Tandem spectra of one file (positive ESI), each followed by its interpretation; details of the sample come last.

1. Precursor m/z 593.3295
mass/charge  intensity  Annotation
63.0607  4
72.9543  4
95.0855  8  C7H11+
113.0598  8  C6H9O2+
245.8001  5
248.8230  5
463.1945  7  C22H32NaO9+
537.2664  20  C26H42NaO10+
555.3692  5
593.3268  100  C30H50NaO10+ precursor
-> Likely formula C30H50O10 ([M+Na]+, ion C30H50NaO10+). A better scan would help confirm this. Estimated probability 0.89. Retention time: 8.5 min.

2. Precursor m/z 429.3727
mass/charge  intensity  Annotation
57.0703  24  C4H9+
69.0703  25  C5H9+
71.0858  18  C5H11+
81.0699  32  C6H9+
83.0857  17  C6H11+
85.1013  16  C6H13+
93.0697  16  C7H9+
95.0856  33  C7H11+
97.1013  15  C7H13+
105.0699  13  C8H9+
107.0854  22  C8H11+
109.1010  18  C8H13+
121.1010  14  C9H13+
133.1011  12  C10H13+
135.1166  12  C10H15+
145.1010  17  C11H13+
147.1169  22  C11H15+
149.1318  14  C11H17+
157.1011  18  C12H13+
159.1169  13  C12H15+
171.0287  100
173.1319  11  C13H17+
211.1472  12  C16H19+
253.1956  12
271.2046  11
393.3505  34  C29H45+
411.3617  35  C29H47O+
429.3743  55  C29H49O2+ precursor
-> Ion formula C29H49O2+; adduct and structure open. Estimated probability 0.91. Retention time: 8.7 min.
Structure candidates for C29H48O2 [M+H]+, most likely first: Stigmastane-3,6-dione, CCC(CCC(C)C1CCC2C3CC(=O)C4CC(=O)CCC4(C)C3CCC12C)C(C)C: 16%; CCC(CCC(C)C1CCC2C3C(C=O)=C4CC(O)CCC4(C)C3CCC12C)C(C)C: 14%; CCC(CCC(C)C1CCC2C3CC(=O)C4(O)CC=CCC4(C)C3CCC12C)C(C)C: 6%; CCC(CCC(C)C1CCC2C3CCC45OC4C(=O)CCC5(C)C3CCC12C)C(C)C: 6%; 1alpha-Hydroxyvitamin D5, C=C1C(=CC=C2CCCC3(C)C2CCC3C(C)CCC(CC)C(C)C)CC(O)CC1O: 5%; something else: 53%

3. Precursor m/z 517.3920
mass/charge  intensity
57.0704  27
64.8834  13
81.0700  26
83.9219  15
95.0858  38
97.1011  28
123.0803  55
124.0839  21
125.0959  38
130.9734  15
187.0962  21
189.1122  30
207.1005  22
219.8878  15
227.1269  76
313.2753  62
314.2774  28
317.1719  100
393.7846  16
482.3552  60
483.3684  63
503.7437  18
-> Ion formula C28H54NO7+; adduct and structure open. The selected precursor is its M+1 isotope peak. Retention time: 8.5 min.

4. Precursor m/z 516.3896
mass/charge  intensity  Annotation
57.0703  20  C4H9+
67.0546  6  C5H7+
71.0858  16  C5H11+
79.0544  12  C6H7+
81.0701  25  C6H9+
83.0857  8  C6H11+
85.1013  7  C6H13+
95.0488  3
95.0855  36  C7H11+
97.1010  4  C7H13+
99.0438  5  C5H7O2+
101.0234  4  C4H5O3+
105.0700  10  C8H9+
109.1010  5  C8H13+
123.0804  100  C8H11O+
123.1164  3
141.0908  22  C8H13O2+
151.0754  19  C9H11O2+
169.0858  12  C9H13O3+
187.0963  31  C9H15O4+
225.1115  5  C12H17O4+
239.2371  6  C16H31O+
243.1224  45  C12H19O5+
243.1456  3
313.2734  69  C19H37O3+
481.3523  68  C28H49O6+
-> Ion formula probably C28H54NO7+. Retention time: 8.5 min.

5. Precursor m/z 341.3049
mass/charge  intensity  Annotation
55.0547  5  C4H7+
57.0340  15  C3H5O+
57.0704  51  C4H9+
67.0545  7  C5H7+
69.0701  7  C5H9+
71.0858  42  C5H11+
81.0700  15  C6H9+
83.0856  13  C6H11+
85.1013  28  C6H13+
89.0595  3
95.0856  24  C7H11+
97.1013  13  C7H13+
109.1010  12  C8H13+
111.1170  4  C8H15+
123.1170  7  C9H15+
137.1318  3  C10H17+
267.2668  4
267.9798  2
285.2790  6  C18H37O2+
341.3051  100  C21H41O3+ precursor
-> Tentatively the lipid MG 18:0 (C21H42O4, [M+H-H2O]+). Estimated probability 0.61. Retention time: 8.5 min.

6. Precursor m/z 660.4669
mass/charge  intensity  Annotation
55.0547  12  C4H7+
57.0703  20  C4H9+
69.0702  24  C5H9+
71.0858  11  C5H11+
79.0545  11  C6H7+
81.0700  12  C6H9+
83.0857  50  C6H11+
95.0856  17  C7H11+
97.1011  25  C7H13+
111.0804  36  C7H11O+
125.0962  37  C8H13O+
139.0755  10  C8H11O2+
143.0702  40  C7H11O3+
157.0861  20  C8H13O3+
161.0805  10  C7H13O4+
175.0965  45  C8H15O4+
189.1114  35  C9H17O4+
199.0962  45  C10H15O4+
213.1121  100  C11H17O4+
227.1277  97  C12H19O4+
245.1371  9
313.2735  9  C19H37O3+
369.1902  65
387.2011  54  C19H31O8+
455.3359  17  C26H47O6+
469.3528  42  C27H49O6+
483.3686  29  C28H51O6+
625.4299  14  C35H61O9+
-> Ion formula probably C35H66NO10+. Retention time: 8.6 min.

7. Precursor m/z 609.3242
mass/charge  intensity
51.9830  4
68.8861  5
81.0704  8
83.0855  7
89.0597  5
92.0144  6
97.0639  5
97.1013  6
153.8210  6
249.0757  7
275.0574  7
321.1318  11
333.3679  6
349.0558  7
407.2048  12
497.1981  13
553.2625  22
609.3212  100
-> Mass differences fit C4H8 to 553.2625. Small ions: 97.1013 C7H13+, 89.0597 C4H9O2+, 83.0855 C6H11+, 81.0704 C6H9+. Retention time: 8.5 min.

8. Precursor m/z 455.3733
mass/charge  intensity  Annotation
55.0547  53  C4H7+
57.0704  58  C4H9+
67.0546  26  C5H7+
69.0339  5  C4H5O+
69.0702  27  C5H9+
71.0494  27  C4H7O+
71.0858  52  C5H11+
79.0543  31  C6H7+
81.0700  51  C6H9+
83.0856  55  C6H11+
85.1013  35  C6H13+
95.0855  51  C7H11+
97.1012  93  C7H13+
107.0854  32  C8H11+
109.1012  32  C8H13+
123.1166  14  C9H15+
125.0960  73  C8H13O+
137.1322  9  C10H17+
143.1064  17  C8H15O2+
151.0754  24  C9H11O2+
195.0651  14
199.1321  12  C11H19O3+
223.0595  8
239.2367  26  C16H31O+
251.0549  36
269.0657  28
313.2747  7  C19H37O3+
455.3732  100  C27H51O5+ precursor
-> Ion formula probably C27H51O5+. Class: Glycerolipids. Estimated probability 0.88. Retention time: 8.5 min.

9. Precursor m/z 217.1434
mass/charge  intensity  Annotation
55.0182  4  C3H3O+
55.0547  53  C4H7+
57.0340  22  C3H5O+
67.0546  15  C5H7+
69.0702  12  C5H9+
79.0544  29  C6H7+
80.9481  4
81.0700  15  C6H9+
83.0857  27  C6H11+
95.0855  10  C7H11+
97.1012  81  C7H13+
105.0696  8  C8H9+
107.0854  39  C8H11+
109.1011  8  C8H13+
119.0855  8  C9H11+
121.1010  5  C9H13+
123.1171  6  C9H15+
125.0960  41  C8H13O+
133.1011  7  C10H13+
135.1166  6  C10H15+
147.1167  5
159.1167  3
161.1325  10
175.1477  4
217.1432  100  C11H21O4+ precursor
-> Tentatively the lipid MG 8:0;O (C11H22O5, [M+H-H2O]+). Estimated probability 0.91. Retention time: 8.6 min.

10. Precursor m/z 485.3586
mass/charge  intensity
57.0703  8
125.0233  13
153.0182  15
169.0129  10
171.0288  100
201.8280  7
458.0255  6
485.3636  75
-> Small ions: 171.0288 C7H7O5+, 125.0233 C6H5O3+, 57.0703 C4H9+. Retention time: 8.6 min.

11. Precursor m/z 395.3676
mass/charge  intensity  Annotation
57.0704  15  C4H9+
69.0702  21  C5H9+
71.0859  15  C5H11+
81.0700  32  C6H9+
83.0856  15  C6H11+
85.1012  10  C6H13+
93.0699  11  C7H9+
95.0855  32  C7H11+
97.1011  18  C7H13+
105.0698  33  C8H9+
107.0856  18  C8H11+
109.1012  21  C8H13+
119.0853  13  C9H11+
121.1009  13  C9H13+
131.0856  13  C10H11+
133.1012  23  C10H13+
135.1164  13  C10H15+
145.1012  25  C11H13+
147.1167  29  C11H15+
149.1327  10  C11H17+
159.1169  47  C12H15+
161.1325  19  C12H17+
173.1320  25  C13H17+
187.1482  13  C14H19+
201.1641  16  C15H21+
227.1794  10  C17H23+
255.2098  13  C19H27+
395.3680  100  C29H47+ precursor
-> Likely formula C29H50O2 ([M+H-2H2O]+, ion C29H47+). Class: Steroids and steroid derivatives. Estimated probability 0.86. Retention time: 8.6 min.

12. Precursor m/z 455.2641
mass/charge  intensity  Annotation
55.0547  60  C4H7+
57.0703  73  C4H9+
67.0546  29  C5H7+
69.0702  29  C5H9+
71.0494  46  C4H7O+
71.0858  58  C5H11+
79.0544  30  C6H7+
81.0700  54  C6H9+
83.0856  67  C6H11+
85.1013  41  C6H13+
95.0855  62  C7H11+
97.1012  100  C7H13+
107.0855  33  C8H11+
109.1013  32  C8H13+
123.1167  14  C9H15+
125.0961  79  C8H13O+
137.1326  7  C10H17+
143.1064  16  C8H15O2+
151.0753  36  C9H11O2+
153.0185  9  C7H5O4+
169.0860  7  C9H13O3+
195.0652  18  C10H11O4+
199.1332  13  C11H19O3+
223.0606  16  C11H11O5+
239.2369  32  C16H31O+
251.0549  58
269.0657  34  C12H13O7+
313.2754  8
-> Ion formula probably C24H39O8+. Estimated probability 0.74. Retention time: 8.5 min.

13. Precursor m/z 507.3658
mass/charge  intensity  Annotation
50.0000  5
50.0437  6
79.0543  8  C6H7+
81.0702  23  C6H9+
83.0855  8  C6H11+
91.8704  7
92.0316  6
95.0854  26  C7H11+
97.1006  8  C7H13+
107.0848  7  C8H11+
109.1009  15  C8H13+
121.1014  9  C9H13+
123.0805  19  C8H11O+
226.9209  7
251.1250  17  C12H20NaO4+
369.4073  8
469.8800  9
507.3680  100  C28H52NaO6+ precursor
-> Ion formula probably C28H52NaO6+. A better scan would help confirm this. Estimated probability 0.88. Retention time: 8.5 min.

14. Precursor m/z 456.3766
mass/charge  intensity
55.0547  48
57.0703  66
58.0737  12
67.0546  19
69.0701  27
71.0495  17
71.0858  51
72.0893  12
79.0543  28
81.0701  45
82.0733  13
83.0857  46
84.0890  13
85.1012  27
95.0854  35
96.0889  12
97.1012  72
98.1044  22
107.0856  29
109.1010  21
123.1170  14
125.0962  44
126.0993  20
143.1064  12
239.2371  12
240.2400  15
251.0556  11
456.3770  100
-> Ion formula probably C27H51O5+. The selected precursor is its M+1 isotope peak. Estimated probability 0.83. Retention time: 8.5 min.

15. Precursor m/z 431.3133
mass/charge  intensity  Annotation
57.0702  13  C4H9+
69.0702  14  C5H9+
71.0859  15  C5H11+
81.0701  15  C6H9+
83.0855  11  C6H11+
85.0650  9  C5H9O+
85.1013  11  C6H13+
90.9766  13
93.0699  8  C7H9+
95.0854  18  C7H11+
97.1012  10  C7H13+
99.0804  10  C6H11O+
109.1011  14  C8H13+
111.1169  10  C8H15+
119.0856  10  C9H11+
121.1009  9  C9H13+
123.1169  9  C9H15+
133.1012  8  C10H13+
145.1011  7  C11H13+
147.1177  9  C11H15+
159.1169  14  C12H15+
177.1274  9  C12H17O+
187.1477  7  C14H19+
201.1624  8
213.1647  9  C16H21+
395.3665  14
413.3787  50
431.3132  100  C25H44NaO4+ precursor
-> Ion formula C25H44NaO4+; adduct and structure open. This ion alone may not settle the call. Estimated probability 0.95. Retention time: 8.6 min.

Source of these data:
Source given for the study: environmental samples
MS platform: Q Exactive
Method: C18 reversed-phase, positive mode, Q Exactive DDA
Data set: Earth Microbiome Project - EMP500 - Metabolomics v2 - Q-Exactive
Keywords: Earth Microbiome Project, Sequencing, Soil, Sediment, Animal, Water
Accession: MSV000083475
